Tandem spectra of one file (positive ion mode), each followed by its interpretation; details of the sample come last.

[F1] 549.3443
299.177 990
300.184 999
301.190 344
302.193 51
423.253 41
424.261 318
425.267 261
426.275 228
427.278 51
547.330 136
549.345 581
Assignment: Likely formula C32H44N4O4 ([M+H]+, ion C32H45N4O4+). A better scan would help confirm this. Estimated probability 0.88. Elutes at 4.5 min.
Peak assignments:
  m/z 549.345 C32H45N4O4+ precursor
  m/z 425.267 C25H35N3O3+•
  m/z 424.261 C25H34N3O3+
  m/z 300.184 C18H24N2O2+•
  m/z 299.177 C18H23N2O2+

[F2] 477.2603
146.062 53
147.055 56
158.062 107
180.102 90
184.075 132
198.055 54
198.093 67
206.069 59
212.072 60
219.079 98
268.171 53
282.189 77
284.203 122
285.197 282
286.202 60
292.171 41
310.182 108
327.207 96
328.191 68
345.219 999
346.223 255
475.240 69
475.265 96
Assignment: Precursor loses C5H8O4 to 345.219. Candidate ion formulas, none certain: C25H37N2O7+ (score 0.09, explains 88%). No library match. Elutes at 4.5 min.

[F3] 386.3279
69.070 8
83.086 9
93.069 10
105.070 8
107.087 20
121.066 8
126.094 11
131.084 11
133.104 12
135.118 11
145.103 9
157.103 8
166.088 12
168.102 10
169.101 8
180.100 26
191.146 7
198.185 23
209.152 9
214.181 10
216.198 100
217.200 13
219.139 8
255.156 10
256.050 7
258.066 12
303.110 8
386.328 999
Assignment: Ion formula probably C22H44NO4+. Estimated probability 0.56. Elutes at 4.4 min.
Peak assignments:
  m/z 386.328 C22H44NO4+ precursor
  m/z 216.198 C12H26NO2+
  m/z 214.181 C12H24NO2+
  m/z 198.185 C12H24NO+
  m/z 168.102 C9H14NO2+
  m/z 166.088 C9H12NO2+
  m/z 157.103 C12H13+
  m/z 145.103 C11H13+
  m/z 135.118 C10H15+
  m/z 121.066 C8H9O+
  m/z 107.087 C8H11+
  m/z 105.070 C8H9+
  m/z 83.086 C6H11+
  m/z 69.070 C5H9+

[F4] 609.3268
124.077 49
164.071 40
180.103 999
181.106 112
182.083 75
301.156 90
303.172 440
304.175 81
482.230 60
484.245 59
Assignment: Likely formula C33H44N4O7 ([M+H]+, ion C33H45N4O7+). Estimated probability 0.86. Elutes at 4.4 min.
Peak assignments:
  m/z 484.245 C26H34N3O6+
  m/z 482.230 C26H32N3O6+
  m/z 303.172 C17H23N2O3+
  m/z 301.156 C17H21N2O3+
  m/z 182.083 C9H12NO3+
  m/z 180.103 C10H14NO2+
  m/z 164.071 C9H10NO2+
  m/z 124.077 C7H10NO+
Chance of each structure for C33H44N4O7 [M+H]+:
  CCC1=C(C)C(Cc2[nH]c(Cc3[nH]c(CC4NC(=O)C(C)=C4CCO)c(C)c3CCC(=O)O)c(CCC(=O)O)c2C)NC1=O 30%
  CC=C1C(=O)NC(Cc2[nH]c(Cc3[nH]c(=CC4NC(=O)C(C)C4CC)c(=CO)c3CCC(=O)O)c(CCC(=O)O)c2C)C1C 4%
  CCC1C(=O)NC(Cc2[nH]c(Cc3[nH]c(C=C4NC(=O)C(C)C4CC)c(C)c3CCC(=O)O)c(CCC(=O)O)c2C)C1=CO 4%
  none of these 62%

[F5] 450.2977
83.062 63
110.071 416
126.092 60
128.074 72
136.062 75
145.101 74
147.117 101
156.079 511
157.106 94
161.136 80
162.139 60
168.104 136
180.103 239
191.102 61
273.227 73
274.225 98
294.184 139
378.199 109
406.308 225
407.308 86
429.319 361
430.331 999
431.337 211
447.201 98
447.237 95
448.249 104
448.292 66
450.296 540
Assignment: Precursor loses CO2 to 406.308. By mass alone: 83.062 C4H7N2+. No confident formula. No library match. Elutes at 4.3 min.

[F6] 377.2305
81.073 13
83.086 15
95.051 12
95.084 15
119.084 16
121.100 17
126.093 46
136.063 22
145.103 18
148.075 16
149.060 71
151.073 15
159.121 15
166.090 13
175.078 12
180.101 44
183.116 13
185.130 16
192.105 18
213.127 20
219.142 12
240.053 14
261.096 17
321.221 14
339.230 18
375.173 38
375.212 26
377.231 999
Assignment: Ion formula probably C20H34NaO5+. The call may need more than this one scan. Estimated probability 0.62. Elutes at 4.5 min.
Peak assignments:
  m/z 377.231 C20H34NaO5+ precursor
  m/z 213.127 C13H18NaO+
  m/z 149.060 C9H9O2+
  m/z 145.103 C11H13+
  m/z 95.051 C6H7O+
  m/z 83.086 C6H11+
Chance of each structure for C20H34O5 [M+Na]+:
  dinoprost, CCCCCC(O)C=CC1C(O)CC(O)C1CC=CCCCC(=O)O 8%
  C=C1CC2OC(C3C(C(C)C)CC(O)C(C)(O)C23)C(C)(O)CCC1O 3%
  none of these 89%

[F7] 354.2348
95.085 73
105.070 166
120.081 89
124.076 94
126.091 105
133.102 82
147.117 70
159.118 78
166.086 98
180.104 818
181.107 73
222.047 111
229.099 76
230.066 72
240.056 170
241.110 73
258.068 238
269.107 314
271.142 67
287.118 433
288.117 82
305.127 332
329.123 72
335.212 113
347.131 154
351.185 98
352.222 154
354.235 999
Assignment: By mass alone: 133.102 C10H13+, 120.081 C8H10N+. No confident formula. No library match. Elutes at 4.7 min.

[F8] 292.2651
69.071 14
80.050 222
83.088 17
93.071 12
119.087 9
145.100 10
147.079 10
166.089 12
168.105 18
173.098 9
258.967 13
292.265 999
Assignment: Candidate ion formulas, none certain: C19H34NO+ (score 0.78, explains 49%). The first would be C19H33NO as [M+H]+. If C19H34NO+: main product ions: 119.087 C9H11+, 93.071 C7H9+, 80.050 C5H6N+, 69.071 C5H9+. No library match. Elutes at 4.7 min.

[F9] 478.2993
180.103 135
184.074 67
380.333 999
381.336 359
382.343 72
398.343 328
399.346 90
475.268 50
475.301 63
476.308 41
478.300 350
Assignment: Ion formula probably C27H44NO4S+. Estimated probability 0.56. Elutes at 4.4 min.
Peak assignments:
  m/z 478.300 C27H44NO4S+ precursor
  m/z 398.343 C27H44NO+ (loss of SO3)
  m/z 380.333 C27H42N+ (loss of H2O4S)
  m/z 180.103 C10H14NO2+

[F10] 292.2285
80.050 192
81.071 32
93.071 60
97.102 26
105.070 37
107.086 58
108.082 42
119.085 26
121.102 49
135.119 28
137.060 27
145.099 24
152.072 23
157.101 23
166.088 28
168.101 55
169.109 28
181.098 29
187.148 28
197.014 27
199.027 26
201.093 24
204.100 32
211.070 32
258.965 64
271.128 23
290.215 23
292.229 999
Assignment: Ion formula probably C18H30NO2+. Estimated probability 0.87. Elutes at 4.3 min.
Peak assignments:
  m/z 292.229 C18H30NO2+ precursor
  m/z 187.148 C14H19+
  m/z 166.088 C9H12NO2+
  m/z 157.101 C12H13+
  m/z 152.072 C8H10NO2+
  m/z 137.060 C8H9O2+
  m/z 121.102 C9H13+
  m/z 108.082 C7H10N+
  m/z 107.086 C8H11+
  m/z 105.070 C8H9+
  m/z 97.102 C7H13+
  m/z 93.071 C7H9+
  m/z 81.071 C6H9+
  m/z 80.050 C5H6N+

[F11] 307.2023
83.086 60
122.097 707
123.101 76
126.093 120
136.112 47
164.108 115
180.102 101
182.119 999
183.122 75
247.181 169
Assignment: Ion formula probably C17H27N2O3+. Estimated probability 0.51. Elutes at 4.3 min.
Peak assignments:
  m/z 247.181 C15H23N2O+ (loss of C2H4O2)
  m/z 182.119 C10H16NO2+
  m/z 180.102 C10H14NO2+
  m/z 164.108 C10H14NO+
  m/z 136.112 C9H14N+
  m/z 126.093 C7H12NO+
  m/z 122.097 C8H12N+
  m/z 83.086 C6H11+

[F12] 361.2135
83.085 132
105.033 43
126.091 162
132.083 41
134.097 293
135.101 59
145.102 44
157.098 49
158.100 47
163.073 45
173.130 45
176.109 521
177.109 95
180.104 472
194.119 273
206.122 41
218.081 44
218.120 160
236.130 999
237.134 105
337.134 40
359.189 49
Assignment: By mass alone: 134.097 C9H12N+, 83.085 C6H11+. No confident formula. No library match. Elutes at 4.3 min.

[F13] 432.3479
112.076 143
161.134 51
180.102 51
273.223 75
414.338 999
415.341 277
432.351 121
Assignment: Tentatively CC1CNC2C(C)C3C(CC4C5CCC6CC(O)CCC6(C)C5CCC43C)OC2(O)C1 or a related isomer (C27H45NO3, [M+H]+). Estimated probability 0.51. Elutes at 4.5 min.
Peak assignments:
  m/z 432.351 C27H46NO3+ precursor
  m/z 414.338 C27H44NO2+ (loss of H2O)
  m/z 273.223 C19H29O+
  m/z 180.102 C10H14NO2+
  m/z 161.134 C12H17+
  m/z 112.076 C6H10NO+
Chance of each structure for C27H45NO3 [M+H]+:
  CC1CNC2C(C)C3C(CC4C5CCC6CC(O)CCC6(C)C5CCC43C)OC2(O)C1 35%
  CC1CNC2(CC1O)OC1CC3C4CCC5CC(O)CCC5(C)C4CCC3(C)C1C2C 6%
  Peimine, CC1CCC2N(C1)CC1C3CC4C(CC(O)C5CC(O)CCC54C)C3CCC1C2(C)O 3%
  none of these 56%

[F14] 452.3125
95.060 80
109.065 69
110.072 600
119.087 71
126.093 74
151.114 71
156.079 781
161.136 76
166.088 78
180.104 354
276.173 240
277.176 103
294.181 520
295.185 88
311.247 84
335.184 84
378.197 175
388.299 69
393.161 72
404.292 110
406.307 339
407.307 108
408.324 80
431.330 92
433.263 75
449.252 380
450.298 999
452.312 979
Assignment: Ion formula probably C24H42N3O5+. Estimated probability 0.54. Elutes at 4.3 min.
Peak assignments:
  m/z 452.312 C24H42N3O5+ precursor
  m/z 408.324 C23H42N3O3+ (loss of CO2)
  m/z 406.307 C23H40N3O3+ (loss of CH2O2)
  m/z 404.292 C23H38N3O3+ (loss of CH4O2)
  m/z 388.299 C23H38N3O2+ (loss of CH2O2 + H2O)
  m/z 294.181 C15H24N3O3+
  m/z 276.173 C15H22N3O2+
  m/z 180.104 C10H14NO2+
  m/z 166.088 C9H12NO2+
  m/z 156.079 C6H10N3O2+
  m/z 151.114 C10H15O+
  m/z 126.093 C7H12NO+
  m/z 119.087 C9H11+
  m/z 110.072 C5H8N3+
  m/z 109.065 C7H9O+
  m/z 95.060 C5H7N2+
Chance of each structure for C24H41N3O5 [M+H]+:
  O=C(O)CCCCCCCCCCCCCCCCC(=O)NC(Cc1cnc[nH]1)C(=O)O (in silico) 12%
  none of these 88%

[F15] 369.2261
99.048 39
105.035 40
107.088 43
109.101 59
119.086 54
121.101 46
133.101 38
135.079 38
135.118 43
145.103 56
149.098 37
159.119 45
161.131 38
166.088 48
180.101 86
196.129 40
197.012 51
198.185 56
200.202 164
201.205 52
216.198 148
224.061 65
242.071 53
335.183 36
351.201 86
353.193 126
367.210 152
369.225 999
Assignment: Ion formula C18H34NaO6+; adduct and structure open. Another ion of the same compound would help confirm this. Elutes at 4.5 min.

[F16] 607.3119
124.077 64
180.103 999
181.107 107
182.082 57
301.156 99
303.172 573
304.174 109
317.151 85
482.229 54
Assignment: Likely formula C33H42N4O7 ([M+H]+, ion C33H43N4O7+). Estimated probability 0.77. Elutes at 4.3 min.
Peak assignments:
  m/z 482.229 C26H32N3O6+
  m/z 317.151 C17H21N2O4+
  m/z 303.172 C17H23N2O3+
  m/z 301.156 C17H21N2O3+
  m/z 182.082 C9H12NO3+
  m/z 180.103 C10H14NO2+
  m/z 124.077 C7H10NO+

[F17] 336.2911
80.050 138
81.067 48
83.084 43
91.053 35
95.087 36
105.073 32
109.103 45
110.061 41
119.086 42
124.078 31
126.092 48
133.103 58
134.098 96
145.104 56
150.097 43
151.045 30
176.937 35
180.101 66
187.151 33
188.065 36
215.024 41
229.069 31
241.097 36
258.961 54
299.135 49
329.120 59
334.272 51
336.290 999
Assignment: Ion formula C21H38NO2+; adduct and structure open. Elutes at 4.6 min.

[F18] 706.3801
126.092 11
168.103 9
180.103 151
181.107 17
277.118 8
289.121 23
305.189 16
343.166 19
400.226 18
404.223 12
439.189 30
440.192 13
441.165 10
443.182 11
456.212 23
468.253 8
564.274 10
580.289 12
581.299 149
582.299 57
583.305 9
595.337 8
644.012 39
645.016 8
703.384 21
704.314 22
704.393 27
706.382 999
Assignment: Ion formula probably C36H53N5NaO8+. Estimated probability 0.54. Elutes at 4.4 min.
Peak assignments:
  m/z 706.382 C36H53N5NaO8+ precursor
  m/z 595.337 C32H48N2NaO7+
  m/z 580.289 C31H43NNaO8+
  m/z 180.103 C10H14NO2+
  m/z 168.103 C9H14NO2+
  m/z 126.092 C7H12NO+
Chance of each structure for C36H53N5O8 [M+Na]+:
  CC1CCCCOC(CN(C)C(=O)NC2CCCCC2)C(C)CN(C(C)CO)C(=O)c2cc(NC(=O)Nc3ccc(O)c(O)c3)ccc2O1 (in silico) 10%
  none of these 90%

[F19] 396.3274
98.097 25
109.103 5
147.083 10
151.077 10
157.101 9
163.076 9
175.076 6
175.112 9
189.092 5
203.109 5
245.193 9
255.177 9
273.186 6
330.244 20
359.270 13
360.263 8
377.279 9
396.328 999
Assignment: By mass alone: 109.103 C8H13+, 98.097 C6H12N+. No confident formula. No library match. Elutes at 4.7 min.

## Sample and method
Sample origin: Homo sapiens
MS platform: impact
Preparation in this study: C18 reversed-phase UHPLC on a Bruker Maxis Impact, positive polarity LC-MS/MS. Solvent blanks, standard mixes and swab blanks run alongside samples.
Material: Stool
Method: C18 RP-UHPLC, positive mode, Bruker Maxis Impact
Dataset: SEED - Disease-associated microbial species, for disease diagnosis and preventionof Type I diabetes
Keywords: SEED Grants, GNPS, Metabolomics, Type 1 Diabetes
